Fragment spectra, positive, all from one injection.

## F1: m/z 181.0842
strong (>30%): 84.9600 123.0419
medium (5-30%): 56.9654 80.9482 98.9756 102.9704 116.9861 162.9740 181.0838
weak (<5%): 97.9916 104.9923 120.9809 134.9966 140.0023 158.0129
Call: Ion formula probably C8H14NaO3+. The call may need more than this one scan. Some main peaks are unassigned, so the spectrum may be mixed. RT = 39 s

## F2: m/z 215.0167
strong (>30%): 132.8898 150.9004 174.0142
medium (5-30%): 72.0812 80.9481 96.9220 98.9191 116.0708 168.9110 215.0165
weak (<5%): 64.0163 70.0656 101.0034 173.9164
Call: Ion formula probably C6H8NaO7+. Another ion of the same compound would help confirm this. Some main peaks are unassigned, so the spectrum may be mixed. RT = 40 s

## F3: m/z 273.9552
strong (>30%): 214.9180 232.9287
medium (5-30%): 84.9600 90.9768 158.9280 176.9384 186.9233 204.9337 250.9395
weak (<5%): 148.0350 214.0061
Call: Reads as inorganic or metal-containing ion. (p = 0.80). RT = 36 s

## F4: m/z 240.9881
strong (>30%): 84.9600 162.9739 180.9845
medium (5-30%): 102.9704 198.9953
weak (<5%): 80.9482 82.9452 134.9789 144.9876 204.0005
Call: Reads as inorganic or metal-containing ion. (p = 0.80). RT = 40 s

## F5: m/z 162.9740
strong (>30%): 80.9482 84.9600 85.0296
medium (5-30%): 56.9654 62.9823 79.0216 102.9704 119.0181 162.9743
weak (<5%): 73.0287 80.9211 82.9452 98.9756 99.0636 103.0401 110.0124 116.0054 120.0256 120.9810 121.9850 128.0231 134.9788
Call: Likely calcium adduct ion: CaC3H7O3S+. (p = 0.73). RT = 40 s

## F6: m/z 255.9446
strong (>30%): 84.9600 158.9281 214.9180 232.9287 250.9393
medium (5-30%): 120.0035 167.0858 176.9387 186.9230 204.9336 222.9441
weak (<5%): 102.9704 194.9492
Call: Reads as inorganic or metal-containing ion. (p = 0.80). RT = 36 s

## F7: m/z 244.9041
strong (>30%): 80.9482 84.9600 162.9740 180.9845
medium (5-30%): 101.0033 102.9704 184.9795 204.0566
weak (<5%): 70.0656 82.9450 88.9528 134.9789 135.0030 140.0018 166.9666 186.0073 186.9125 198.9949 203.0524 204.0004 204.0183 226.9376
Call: Reads as inorganic or metal-containing ion. (p = 0.80). RT = 41 s

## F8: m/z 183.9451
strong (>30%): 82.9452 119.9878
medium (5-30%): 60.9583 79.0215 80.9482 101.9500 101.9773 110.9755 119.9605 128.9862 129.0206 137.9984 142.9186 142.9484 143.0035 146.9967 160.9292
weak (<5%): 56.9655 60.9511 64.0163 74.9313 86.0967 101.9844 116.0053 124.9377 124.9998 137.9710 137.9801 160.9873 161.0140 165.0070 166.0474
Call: Reads as inorganic or metal-containing ion. (p = 0.80). RT = 39 s

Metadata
Instrument: Q Exactive
Run details: extract: methanol-water 1:1; material: Pickles; method: reverse phase C18, positive ESI, Q Exactive
Dataset: Burger ingredients common human diet
